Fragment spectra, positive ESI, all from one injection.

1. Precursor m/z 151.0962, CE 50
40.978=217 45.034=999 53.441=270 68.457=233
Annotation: Likely Triethylene glycol, OCCOCCOCCO (C6H14O4, [M+H]+). Likely class: Organooxygen compounds. A better scan would help confirm this. Retention time: 869 s.
Candidates for C6H14O4 [M+H]+, with the chance of each: Triethylene glycol, OCCOCCOCCO: 72%; none of these: 28%
Peaks: 45.034 C2H5O+ (loss of C4H10O3)

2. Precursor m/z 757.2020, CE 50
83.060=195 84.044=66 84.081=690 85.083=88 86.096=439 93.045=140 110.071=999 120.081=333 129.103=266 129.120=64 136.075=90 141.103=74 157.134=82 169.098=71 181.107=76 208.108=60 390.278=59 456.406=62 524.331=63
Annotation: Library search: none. Ranked ion formulas (unconfirmed): C23H42N4O22P+ 0.56. Top candidate: [M+H]+ of C23H41N4O22P. If C23H42N4O22P+: fragment formulas: 208.108 C10H14N3O2+, 181.107 C7H17O5+, 169.098 C6H18O3P+, 157.134 C8H17N2O+, 141.103 C7H13N2O+, 136.075 C8H10NO+, 129.103 C6H13N2O+, 120.081 C8H10N+, 110.071 C5H8N3+, 93.045 C5H5N2+, 86.096 C5H12N+, 84.081 C5H10N+, 84.044 C4H6NO+, 83.060 C4H7N2+. The spectrum may be mixed. Retention time: 870 s.

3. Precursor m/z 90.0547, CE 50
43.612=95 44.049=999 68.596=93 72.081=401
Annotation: Tentatively Alanine, CC(N)C(=O)O (C3H7NO2, [M+H]+). Likely class: Carboxylic acids and derivatives. Retention time: 870 s.
Candidates for C3H7NO2 [M+H]+, with the chance of each: Alanine, CC(N)C(=O)O: 51%; Sarcosine, CNCC(=O)O: 13%; none of these: 36%
Peaks: 44.049 C2H6N+ (loss of CH2O2)

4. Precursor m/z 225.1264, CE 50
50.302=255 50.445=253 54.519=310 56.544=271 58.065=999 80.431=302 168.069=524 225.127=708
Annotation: The ion is C8H21N2O3S+. Likely class: Organic sulfonic acids and derivatives. Retention time: 870 s.
Candidates for C8H21N2O3S [M]+, with the chance of each: 3-aminopropyl-dimethyl-(3-sulfopropyl)azanium, C[N+](C)(CCCN)CCCS(=O)(=O)O: 30%; none of these: 70%
Peaks: 58.065 C3H8N+ (loss of C5H13NO3S); 168.069 C5H14NO3S+ (loss of C3H7N); 225.127 C8H21N2O3S+ (precursor)

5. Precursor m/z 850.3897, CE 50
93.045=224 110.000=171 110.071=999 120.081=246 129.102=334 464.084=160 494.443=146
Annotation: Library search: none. No confident formula. Small ions: 129.102 C6H13N2O+, 120.081 C8H10N+, 110.071 C5H8N3+, 93.045 C5H5N2+. Often a marker: 120.081 (phenylalanine immonium), 110.071 (histidine immonium); isomers are possible. The spectrum may be mixed. Retention time: 870 s.

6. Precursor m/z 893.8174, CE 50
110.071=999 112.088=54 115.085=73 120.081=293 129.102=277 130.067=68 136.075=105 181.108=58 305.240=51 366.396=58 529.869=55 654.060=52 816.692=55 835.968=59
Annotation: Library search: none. No confident formula. Small ions: 136.075 C8H10NO+, 129.102 C6H13N2O+, 120.081 C8H10N+, 110.071 C5H8N3+. Often a marker: 120.081 (phenylalanine immonium), 110.071 (histidine immonium); isomers are possible. The spectrum may be mixed. Retention time: 870 s.

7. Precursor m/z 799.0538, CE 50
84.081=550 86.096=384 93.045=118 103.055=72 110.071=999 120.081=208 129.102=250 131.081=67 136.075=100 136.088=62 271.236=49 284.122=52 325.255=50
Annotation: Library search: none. No confident formula. Small ions: 136.075 C8H10NO+, 131.081 C5H11N2O2+, 129.102 C6H13N2O+, 120.081 C8H10N+, 110.071 C5H8N3+, 103.055 C8H7+, 93.045 C5H5N2+, 86.096 C5H12N+, 84.081 C5H10N+. Often a marker: 120.081 (phenylalanine immonium), 110.071 (histidine immonium), 86.096 (leucine or isoleucine immonium); isomers are possible. The spectrum may be mixed. Retention time: 870 s.

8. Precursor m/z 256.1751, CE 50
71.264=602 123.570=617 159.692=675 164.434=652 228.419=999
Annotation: The ion is C10H26NO6+. Another ion of the same compound would help confirm this. Some main peaks are unassigned, so the spectrum may be mixed. Retention time: 870 s.

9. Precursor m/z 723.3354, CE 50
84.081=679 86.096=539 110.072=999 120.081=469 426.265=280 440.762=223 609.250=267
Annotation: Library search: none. No confident formula. Small ions: 120.081 C8H10N+, 110.072 C5H8N3+, 86.096 C5H12N+, 84.081 C5H10N+. Often a marker: 120.081 (phenylalanine immonium), 110.072 (histidine immonium), 86.096 (leucine or isoleucine immonium); isomers are possible. The spectrum may be mixed. Retention time: 870 s.

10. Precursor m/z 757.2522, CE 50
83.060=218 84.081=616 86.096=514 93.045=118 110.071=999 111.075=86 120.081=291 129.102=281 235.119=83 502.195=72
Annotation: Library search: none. Ranked ion formulas (unconfirmed): C28H46N4O18P+ 0.11; C39H41N4O10S+ 0.08. Small ions: 129.102 C6H13N2O+, 120.081 C8H10N+, 110.071 C5H8N3+, 93.045 C5H5N2+, 86.096 C5H12N+, 84.081 C5H10N+, 83.060 C4H7N2+. Often a marker: 120.081 (phenylalanine immonium), 110.071 (histidine immonium), 86.096 (leucine or isoleucine immonium); isomers are possible. The spectrum may be mixed. Retention time: 871 s.

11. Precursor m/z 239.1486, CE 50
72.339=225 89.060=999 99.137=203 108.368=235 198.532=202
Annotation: C10H23O6+; most likely C10H22O6 as [M+H]+. No structure assigned. A better scan would help confirm this. Retention time: 872 s.
Candidates for C10H22O6 [M+H]+, with the chance of each: pentaethylene glycol, OCCOCCOCCOCCOCCO: 41%; none of these: 59%
Peaks: 89.060 C4H9O2+ (loss of C6H14O4)

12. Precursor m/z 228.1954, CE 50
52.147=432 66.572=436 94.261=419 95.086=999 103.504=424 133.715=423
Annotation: The ion is C13H26NO2+. A better scan would help confirm this. Some main peaks are unassigned, so the spectrum may be mixed. Retention time: 872 s.

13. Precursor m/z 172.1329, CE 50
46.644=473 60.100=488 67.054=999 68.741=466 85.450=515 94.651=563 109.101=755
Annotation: The ion is C9H18NO2+. Some main peaks are unassigned, so the spectrum may be mixed. Retention time: 872 s.

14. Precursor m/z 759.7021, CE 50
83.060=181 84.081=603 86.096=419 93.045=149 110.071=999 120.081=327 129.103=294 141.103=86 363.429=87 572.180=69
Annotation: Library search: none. No confident formula. Small ions: 141.103 C7H13N2O+, 129.103 C6H13N2O+, 120.081 C8H10N+, 110.071 C5H8N3+, 93.045 C5H5N2+, 86.096 C5H12N+, 84.081 C5H10N+, 83.060 C4H7N2+. Often a marker: 120.081 (phenylalanine immonium), 110.071 (histidine immonium), 86.096 (leucine or isoleucine immonium); isomers are possible. Retention time: 872 s.

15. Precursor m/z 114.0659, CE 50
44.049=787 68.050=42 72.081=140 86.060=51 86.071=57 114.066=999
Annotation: Likely Creatinine, CN1CC(=O)NC1=N (C4H7N3O, [M+H]+). Likely class: Carboxylic acids and derivatives. Retention time: 873 s.
Candidates for C4H7N3O [M+H]+, with the chance of each: Creatinine, CN1CC(=O)NC1=N: 87%; none of these: 13%
Peaks: 44.049 C2H6N+ (loss of C2H2N2O); 86.071 C3H8N3+ (loss of CO); 114.066 C4H8N3O+ (precursor)

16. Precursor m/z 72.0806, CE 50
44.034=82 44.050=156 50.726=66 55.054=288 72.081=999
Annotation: C4H10N+; most likely C4H9N as [M+H]+. No structure assigned. Retention time: 873 s.
Candidates for C4H9N [M+H]+, with the chance of each: Pyrrolidine, C1CCNC1: 18%; none of these: 82%
Peaks: 44.050 C2H6N+ (loss of C2H4); 55.054 C4H7+ (loss of NH3); 72.081 C4H10N+ (precursor)

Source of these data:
Species: Homo sapiens (uninfected)
Instrument: Thermo Orbitrap Exploris 240
Sample: time: 8 h; health: uninfected; treatment: vehicle (DMSO); material: red blood cells; chromatography: HILIC; Atlantis Premier BEH Z-HILIC (100 x 2.1mm, 1.7um)
Data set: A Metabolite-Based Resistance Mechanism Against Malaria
